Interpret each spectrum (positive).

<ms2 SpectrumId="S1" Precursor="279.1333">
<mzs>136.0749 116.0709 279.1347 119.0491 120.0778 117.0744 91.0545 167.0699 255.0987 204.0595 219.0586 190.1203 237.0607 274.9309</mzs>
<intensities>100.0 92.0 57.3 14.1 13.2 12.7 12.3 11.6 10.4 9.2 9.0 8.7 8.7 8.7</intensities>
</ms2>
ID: [M+H]+ of C14H18N2O4; probably tyrosyl-proline, NC(Cc1ccc(O)cc1)C(=O)N1CCCC1C(=O)O or a near isomer. (p = 0.74). RT = 0.7 min.
Peaks: 279.1347: C14H19N2O4+ precursor; 167.0699: C9H11O3+ (loss of C5H8N2O); 136.0749: C8H10NO+ (loss of C6H9NO3); 119.0491: C8H7O+ (loss of C6H12N2O3); 116.0709: C5H10NO2+ (loss of C9H9NO2); 91.0545: C7H7+ (loss of C7H12N2O4)
Possible structures for C14H18N2O4 [M+H]+ (probability): tyrosyl-proline, NC(Cc1ccc(O)cc1)C(=O)N1CCCC1C(=O)O (0.23); none of these (0.77)

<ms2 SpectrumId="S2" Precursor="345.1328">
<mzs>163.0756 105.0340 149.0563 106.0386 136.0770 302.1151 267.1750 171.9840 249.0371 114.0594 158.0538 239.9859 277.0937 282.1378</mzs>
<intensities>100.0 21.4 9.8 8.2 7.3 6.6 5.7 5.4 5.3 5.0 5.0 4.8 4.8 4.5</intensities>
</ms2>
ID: Ion C19H21O6+, likely [M+H]+ of C19H20O6; structure open. (p = 0.77). RT = 0.9 min.
Peaks: 163.0756: C10H11O2+ (loss of C9H10O4); 105.0340: C7H5O+

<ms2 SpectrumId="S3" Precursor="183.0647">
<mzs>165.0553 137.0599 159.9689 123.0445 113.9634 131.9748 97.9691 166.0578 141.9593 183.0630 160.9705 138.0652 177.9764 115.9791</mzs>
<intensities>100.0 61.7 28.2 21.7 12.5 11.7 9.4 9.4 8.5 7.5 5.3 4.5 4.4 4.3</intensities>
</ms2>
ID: Ion C9H11O4+, likely [M+H]+ of C9H10O4; structure open. This scan alone may not settle the call. (p = 0.91). RT = 1.2 min.
Peaks: 183.0630: C9H11O4+ precursor; 165.0553: C9H9O3+ (loss of H2O); 137.0599: C8H9O2+ (loss of CH2O2); 123.0445: C7H7O2+ (loss of C2H4O2)
Possible structures for C9H10O4 [M+H]+ (probability): 3,5-Dihydroxyphenylpropionoic acid, O=C(O)CCc1cc(O)cc(O)c1 (0.23); Dihydrocaffeic acid, O=C(O)CCc1ccc(O)c(O)c1 (0.17); 4-Hydroxyphenyllactic acid, CC(O)(C(=O)O)c1ccc(O)cc1 (0.06); O=C(O)CCc1ccc(O)cc1O (0.04); none of these (0.50)

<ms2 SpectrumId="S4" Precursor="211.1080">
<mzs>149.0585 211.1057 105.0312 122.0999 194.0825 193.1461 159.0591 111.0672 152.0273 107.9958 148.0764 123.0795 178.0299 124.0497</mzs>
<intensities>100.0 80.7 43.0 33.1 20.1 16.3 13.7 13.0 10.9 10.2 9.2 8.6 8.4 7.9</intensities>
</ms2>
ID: Precursor loses NH3 to 194.0825. RT = 1.2 min

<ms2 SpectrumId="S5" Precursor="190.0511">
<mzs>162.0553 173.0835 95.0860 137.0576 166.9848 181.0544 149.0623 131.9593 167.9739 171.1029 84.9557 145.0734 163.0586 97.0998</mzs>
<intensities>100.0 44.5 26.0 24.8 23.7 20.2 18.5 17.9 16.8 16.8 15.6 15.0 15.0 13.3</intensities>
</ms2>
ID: Precursor loses CO to 162.0553. RT = 1.3 min

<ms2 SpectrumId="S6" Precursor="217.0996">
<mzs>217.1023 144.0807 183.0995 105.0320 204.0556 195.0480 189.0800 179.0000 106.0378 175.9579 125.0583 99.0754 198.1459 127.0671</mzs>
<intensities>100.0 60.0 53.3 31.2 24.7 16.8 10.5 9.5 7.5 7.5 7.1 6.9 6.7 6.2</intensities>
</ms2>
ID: No annotation. RT = 1.5 min

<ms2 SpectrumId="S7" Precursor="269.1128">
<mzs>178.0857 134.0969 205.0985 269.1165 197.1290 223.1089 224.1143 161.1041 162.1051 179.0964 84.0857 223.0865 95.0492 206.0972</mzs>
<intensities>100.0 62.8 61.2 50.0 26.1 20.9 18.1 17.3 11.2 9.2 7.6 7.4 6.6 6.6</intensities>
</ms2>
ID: Fragments with one fitting formula: 134.0969 C9H12N+, 95.0492 C6H7O+. RT = 1.8 min

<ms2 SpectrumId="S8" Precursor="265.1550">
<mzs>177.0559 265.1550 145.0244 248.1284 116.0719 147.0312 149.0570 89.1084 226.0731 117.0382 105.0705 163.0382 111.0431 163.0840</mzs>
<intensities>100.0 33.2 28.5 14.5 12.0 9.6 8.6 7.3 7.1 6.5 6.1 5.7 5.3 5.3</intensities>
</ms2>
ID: The ion is C14H21N2O3+. RT = 1.8 min

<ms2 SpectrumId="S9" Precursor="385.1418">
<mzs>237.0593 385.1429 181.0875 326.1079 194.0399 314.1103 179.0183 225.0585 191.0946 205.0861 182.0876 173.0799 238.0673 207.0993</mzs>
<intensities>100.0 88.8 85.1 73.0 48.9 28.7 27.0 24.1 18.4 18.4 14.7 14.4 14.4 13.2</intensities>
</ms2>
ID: Tentative composition C17H25N2O6S+. This scan alone may not settle the call. RT = 1.8 min

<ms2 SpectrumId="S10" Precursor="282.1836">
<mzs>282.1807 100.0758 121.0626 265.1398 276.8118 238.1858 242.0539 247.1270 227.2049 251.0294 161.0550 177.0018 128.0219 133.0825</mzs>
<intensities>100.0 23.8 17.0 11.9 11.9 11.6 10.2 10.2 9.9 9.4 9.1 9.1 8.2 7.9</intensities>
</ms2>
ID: Fragments with one fitting formula: 100.0758 C5H10NO+. RT = 1.9 min

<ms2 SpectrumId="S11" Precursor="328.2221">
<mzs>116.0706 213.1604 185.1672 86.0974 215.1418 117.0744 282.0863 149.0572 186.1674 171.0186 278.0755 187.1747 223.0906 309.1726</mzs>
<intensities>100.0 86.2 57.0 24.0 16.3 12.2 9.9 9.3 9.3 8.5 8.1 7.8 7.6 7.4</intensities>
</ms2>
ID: Tentative composition C16H30N3O4+. (p = 0.53). RT = 1.9 min.
Peaks: 215.1418: C13H17N3+•; 213.1604: C11H21N2O2+ (loss of C5H9NO2); 116.0706: C5H10NO2+
Possible structures for C16H29N3O4 [M+H]+ (probability): Ile-Val-Pro, CCC(C)C(N)C(=O)NC(C(=O)N1CCCC1C(=O)O)C(C)C (0.19); Leu-Val-Pro, CC(C)CC(N)C(=O)NC(C(=O)N1CCCC1C(=O)O)C(C)C (0.08); Val-Leu-Pro, CC(C)CC(NC(=O)C(N)C(C)C)C(=O)N1CCCC1C(=O)O (0.06); Val-Ile-Pro, CCC(C)C(NC(=O)C(N)C(C)C)C(=O)N1CCCC1C(=O)O (0.06); none of these (0.61)

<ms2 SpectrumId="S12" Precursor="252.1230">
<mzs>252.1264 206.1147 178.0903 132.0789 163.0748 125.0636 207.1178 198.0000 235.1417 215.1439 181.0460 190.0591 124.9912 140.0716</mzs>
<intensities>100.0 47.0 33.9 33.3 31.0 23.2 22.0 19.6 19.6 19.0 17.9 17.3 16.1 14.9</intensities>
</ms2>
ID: Tentative composition C13H18NO4+. RT = 1.9 min

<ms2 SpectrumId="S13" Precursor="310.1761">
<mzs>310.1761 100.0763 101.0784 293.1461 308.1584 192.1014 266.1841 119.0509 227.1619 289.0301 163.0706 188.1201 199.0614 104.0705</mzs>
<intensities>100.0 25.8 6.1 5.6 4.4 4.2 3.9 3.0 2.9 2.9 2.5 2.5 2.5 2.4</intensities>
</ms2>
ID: Tentative composition C15H24N3O4+. (p = 0.57). RT = 2.0 min.
Peaks: 310.1761: C15H24N3O4+ precursor; 192.1014: C11H14NO2+ (loss of C4H10N2O2); 163.0706: C5H11N2O4+ (loss of C10H13N); 104.0705: C4H10NO2+; 100.0763: C5H10NO+

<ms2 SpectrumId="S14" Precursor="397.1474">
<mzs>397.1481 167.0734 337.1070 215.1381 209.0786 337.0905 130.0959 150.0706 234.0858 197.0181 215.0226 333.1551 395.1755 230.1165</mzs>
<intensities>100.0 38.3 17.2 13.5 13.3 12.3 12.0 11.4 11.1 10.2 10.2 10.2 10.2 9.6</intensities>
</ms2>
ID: No annotation. RT = 2.0 min

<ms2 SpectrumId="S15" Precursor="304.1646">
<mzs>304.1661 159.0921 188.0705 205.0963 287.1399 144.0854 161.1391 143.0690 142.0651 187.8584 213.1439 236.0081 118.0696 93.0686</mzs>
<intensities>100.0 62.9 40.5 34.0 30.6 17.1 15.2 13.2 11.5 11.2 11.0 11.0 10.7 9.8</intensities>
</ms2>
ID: Tentatively Val-trp, CC(C)C(N)C(=O)NC(Cc1c[nH]c2ccccc12)C(=O)O or a related isomer (C16H21N3O3, [M+H]+). RT = 2.2 min

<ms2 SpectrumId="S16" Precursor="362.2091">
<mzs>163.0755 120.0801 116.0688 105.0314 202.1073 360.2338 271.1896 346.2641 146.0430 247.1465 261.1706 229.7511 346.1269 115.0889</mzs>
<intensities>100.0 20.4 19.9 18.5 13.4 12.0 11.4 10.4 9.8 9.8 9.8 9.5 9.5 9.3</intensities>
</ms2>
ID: Fragments with one fitting formula: 120.0801 C8H10N+. Possible markers: 120.0801 (phenylalanine immonium). Formula candidates: C17H33NO5P+ (score 0.36, explains 42%). RT = 2.2 min

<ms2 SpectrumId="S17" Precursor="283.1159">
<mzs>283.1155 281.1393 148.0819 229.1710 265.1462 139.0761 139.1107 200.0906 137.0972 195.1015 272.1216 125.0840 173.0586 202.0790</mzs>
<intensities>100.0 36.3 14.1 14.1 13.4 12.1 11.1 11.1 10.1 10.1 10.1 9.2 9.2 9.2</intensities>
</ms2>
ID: Unassigned. RT = 2.3 min

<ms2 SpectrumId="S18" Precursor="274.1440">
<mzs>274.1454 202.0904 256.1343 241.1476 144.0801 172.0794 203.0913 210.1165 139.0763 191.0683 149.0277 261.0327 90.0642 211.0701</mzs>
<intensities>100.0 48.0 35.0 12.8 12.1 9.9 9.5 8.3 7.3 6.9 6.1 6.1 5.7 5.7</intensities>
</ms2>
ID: Tentative composition C16H20NO3+. RT = 2.3 min

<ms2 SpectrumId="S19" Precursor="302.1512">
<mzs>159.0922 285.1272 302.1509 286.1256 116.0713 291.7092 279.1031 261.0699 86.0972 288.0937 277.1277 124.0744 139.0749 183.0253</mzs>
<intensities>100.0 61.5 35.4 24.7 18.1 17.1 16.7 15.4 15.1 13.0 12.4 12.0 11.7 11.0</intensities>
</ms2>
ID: Tentative composition C16H20N3O3+. This scan alone may not settle the call. RT = 2.3 min

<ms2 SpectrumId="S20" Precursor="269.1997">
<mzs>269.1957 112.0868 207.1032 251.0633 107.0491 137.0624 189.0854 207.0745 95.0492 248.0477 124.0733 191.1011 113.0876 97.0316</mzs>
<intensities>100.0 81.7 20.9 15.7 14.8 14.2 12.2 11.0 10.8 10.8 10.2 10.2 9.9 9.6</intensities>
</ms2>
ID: No confident match or formula. RT = 2.3 min

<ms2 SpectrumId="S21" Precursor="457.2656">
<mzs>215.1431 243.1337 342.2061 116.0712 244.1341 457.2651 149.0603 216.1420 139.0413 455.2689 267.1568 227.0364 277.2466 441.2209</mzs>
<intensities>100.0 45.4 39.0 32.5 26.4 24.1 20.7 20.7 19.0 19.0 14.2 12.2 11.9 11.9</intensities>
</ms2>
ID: Tentative composition C21H37N4O7+. (p = 0.58). RT = 2.4 min.
Peaks: 457.2651: C21H37N4O7+ precursor; 342.2061: C19H26N4O2+•; 267.1568: C13H21N3O3+•; 244.1341: C15H18NO2+; 243.1337: C11H19N2O4+; 215.1431: C15H19O+; 149.0603: C9H9O2+; 116.0712: C5H10NO2+

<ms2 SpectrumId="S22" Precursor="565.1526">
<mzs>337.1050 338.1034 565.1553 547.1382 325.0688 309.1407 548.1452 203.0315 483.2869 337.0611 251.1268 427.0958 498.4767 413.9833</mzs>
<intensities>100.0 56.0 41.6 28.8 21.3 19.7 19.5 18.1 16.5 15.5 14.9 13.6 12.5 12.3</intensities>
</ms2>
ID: Tentative composition C26H29O14+. This scan alone may not settle the call. RT = 2.5 min

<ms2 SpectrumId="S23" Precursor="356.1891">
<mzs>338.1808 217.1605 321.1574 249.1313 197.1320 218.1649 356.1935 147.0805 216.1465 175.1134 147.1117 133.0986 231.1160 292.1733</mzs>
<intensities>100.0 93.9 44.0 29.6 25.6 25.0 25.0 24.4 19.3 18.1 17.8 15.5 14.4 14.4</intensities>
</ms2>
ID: Precursor loses CH2O2 + H2O to 292.1733. RT = 2.6 min

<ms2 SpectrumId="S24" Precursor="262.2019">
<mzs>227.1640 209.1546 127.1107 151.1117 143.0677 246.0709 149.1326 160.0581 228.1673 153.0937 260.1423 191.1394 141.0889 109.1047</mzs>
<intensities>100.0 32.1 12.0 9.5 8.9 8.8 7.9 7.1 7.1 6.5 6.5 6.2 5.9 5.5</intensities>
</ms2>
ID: Tentative composition C13H28NO4+. (p = 0.90). RT = 2.8 min.
Peaks: 227.1640: C13H23O3+ (loss of H2O + NH3); 209.1546: C13H21O2+ (loss of 2 H2O + NH3); 151.1117: C10H15O+ (loss of C3H13NO3); 149.1326: C11H17+ (loss of C2H11NO4)

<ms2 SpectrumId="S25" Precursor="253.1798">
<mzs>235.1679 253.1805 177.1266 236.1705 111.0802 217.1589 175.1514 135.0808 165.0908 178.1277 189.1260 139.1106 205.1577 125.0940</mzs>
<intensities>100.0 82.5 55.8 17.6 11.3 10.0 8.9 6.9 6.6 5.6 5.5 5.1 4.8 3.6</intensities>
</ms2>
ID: The ion is C15H25O3+. RT = 2.9 min

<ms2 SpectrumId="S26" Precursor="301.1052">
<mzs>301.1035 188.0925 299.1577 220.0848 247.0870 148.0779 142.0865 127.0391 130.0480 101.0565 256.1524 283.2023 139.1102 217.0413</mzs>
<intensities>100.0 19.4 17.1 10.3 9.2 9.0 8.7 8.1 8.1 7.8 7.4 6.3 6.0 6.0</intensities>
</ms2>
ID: Fragments with one fitting formula: 142.0865 C7H12NO2+, 127.0391 C6H7O3+. RT = 3.2 min

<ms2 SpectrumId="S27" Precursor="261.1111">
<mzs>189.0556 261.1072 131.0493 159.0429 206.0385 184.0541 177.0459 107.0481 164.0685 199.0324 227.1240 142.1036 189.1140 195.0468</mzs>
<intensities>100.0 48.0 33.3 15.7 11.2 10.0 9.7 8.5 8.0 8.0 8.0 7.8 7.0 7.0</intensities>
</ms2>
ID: Unknown. RT = 3.2 min

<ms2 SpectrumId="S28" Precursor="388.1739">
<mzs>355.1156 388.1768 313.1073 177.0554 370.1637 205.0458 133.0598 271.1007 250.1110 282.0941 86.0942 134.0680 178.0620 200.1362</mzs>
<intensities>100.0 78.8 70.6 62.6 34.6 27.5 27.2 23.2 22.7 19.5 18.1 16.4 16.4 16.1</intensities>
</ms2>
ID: Tentative composition C21H26NO6+. This scan alone may not settle the call. RT = 3.2 min

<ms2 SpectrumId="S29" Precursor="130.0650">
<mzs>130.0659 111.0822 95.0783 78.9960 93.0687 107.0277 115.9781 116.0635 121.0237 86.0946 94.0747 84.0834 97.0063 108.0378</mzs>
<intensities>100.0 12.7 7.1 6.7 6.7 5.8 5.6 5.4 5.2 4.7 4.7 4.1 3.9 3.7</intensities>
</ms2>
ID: Tentative composition C9H8N+. Possibly formed in the source. RT = 3.4 min

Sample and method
Organism: Homo sapiens
MS platform: maXis
Material: feces
Data set: Danone fermentation study
Keywords: fecal, fermentation, fermented foods
Accession: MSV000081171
